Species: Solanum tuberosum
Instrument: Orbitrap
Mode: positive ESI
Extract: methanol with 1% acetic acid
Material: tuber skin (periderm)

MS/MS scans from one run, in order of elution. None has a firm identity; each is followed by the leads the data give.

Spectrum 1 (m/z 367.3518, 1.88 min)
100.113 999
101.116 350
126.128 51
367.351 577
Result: Low-mass fragments fit 126.128 C8H16N+, 100.113 C6H14N+. Formula: undetermined. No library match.

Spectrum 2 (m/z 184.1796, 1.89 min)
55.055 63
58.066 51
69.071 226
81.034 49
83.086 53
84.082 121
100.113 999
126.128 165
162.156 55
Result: Low-mass fragments fit 126.128 C8H16N+, 100.113 C6H14N+, 84.082 C5H10N+, 83.086 C6H11+. Formula: undetermined. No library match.

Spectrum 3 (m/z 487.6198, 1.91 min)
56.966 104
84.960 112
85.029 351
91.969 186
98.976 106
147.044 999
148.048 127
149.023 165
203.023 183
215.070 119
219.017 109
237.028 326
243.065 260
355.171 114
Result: Low-mass fragments fit 85.029 C4H5O2+. Formula: undetermined. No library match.

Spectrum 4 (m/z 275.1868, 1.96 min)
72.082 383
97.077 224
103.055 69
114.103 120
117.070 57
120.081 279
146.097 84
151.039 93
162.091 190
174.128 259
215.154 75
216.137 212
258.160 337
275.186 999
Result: Tentative composition C15H23N4O+. This spectrum alone may not be enough to confirm it. Estimated probability 0.62.
Peak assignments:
72.082 C4H10N+
97.077 C5H9N2+
103.055 C8H7+
114.103 C5H12N3+
117.070 C9H9+
120.081 C8H10N+
146.097 C10H12N+
162.091 C10H12NO+
174.128 C12H16N+
215.154 C14H19N2+
216.137 C12H16N4+•
258.160 C15H20N3O+
275.186 precursor
Candidates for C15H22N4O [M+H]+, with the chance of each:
CNC(=N)NCCCCNC(=O)C=Cc1ccccc1 (in silico), p=0.10
something else, p=0.90

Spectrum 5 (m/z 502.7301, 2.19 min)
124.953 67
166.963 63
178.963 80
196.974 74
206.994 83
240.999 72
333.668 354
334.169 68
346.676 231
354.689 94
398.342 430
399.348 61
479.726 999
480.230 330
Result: Likely inorganic or metal-containing ion. Estimated probability 0.80.

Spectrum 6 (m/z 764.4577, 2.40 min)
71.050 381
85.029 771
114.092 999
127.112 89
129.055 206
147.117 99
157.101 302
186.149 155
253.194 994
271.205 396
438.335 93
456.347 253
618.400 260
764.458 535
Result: Likely formula C41H65NO12 ([M+H]+, ion C41H66NO12+). Estimated probability 0.80.
Peak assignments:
71.050 C4H7O+
85.029 C4H5O2+
114.092 C6H12NO+
127.112 C8H15O+
129.055 C6H9O3+
147.117 C11H15+
157.101 C12H13+
186.149 C10H20NO2+
253.194 C19H25+
271.205 C19H27O+
456.347 C29H46NO3+
618.400 C35H56NO8+
764.458 precursor
Candidates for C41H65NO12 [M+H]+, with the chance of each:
CC(=O)N1CC(C)CCC12OC1CC3C4CC=C5CC(OC6OC(CO)C(OC7OC(C)C(O)C(O)C7O)C(O)C6O)CCC5(C)C4CCC3(C)C1C2C (in silico), p=0.08
CC(=O)N1CC(C)CCC12OC1CC3C4CC=C5CC(OC6OC(CO)C(O)C(O)C6OC6OC(C)C(O)C(O)C6O)CCC5(C)C4CCC3(C)C1C2C (in silico), p=0.07
something else, p=0.85

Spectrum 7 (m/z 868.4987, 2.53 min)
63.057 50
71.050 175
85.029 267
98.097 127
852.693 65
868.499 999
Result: Low-mass fragments fit 98.097 C6H12N+, 85.029 C4H5O2+, 71.050 C4H7O+. Formula: undetermined. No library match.

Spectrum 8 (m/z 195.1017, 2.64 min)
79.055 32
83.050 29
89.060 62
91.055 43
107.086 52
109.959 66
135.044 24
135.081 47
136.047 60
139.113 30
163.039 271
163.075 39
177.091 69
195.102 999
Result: Tentative composition C11H15O3+. Estimated probability 0.66.
Peak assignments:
79.055 C6H7+
83.050 C5H7O+
91.055 C7H7+
107.086 C8H11+
135.044 C8H7O2+
135.081 C9H11O+
139.113 C9H15O+
163.075 C10H11O2+
177.091 C11H13O2+
195.102 precursor
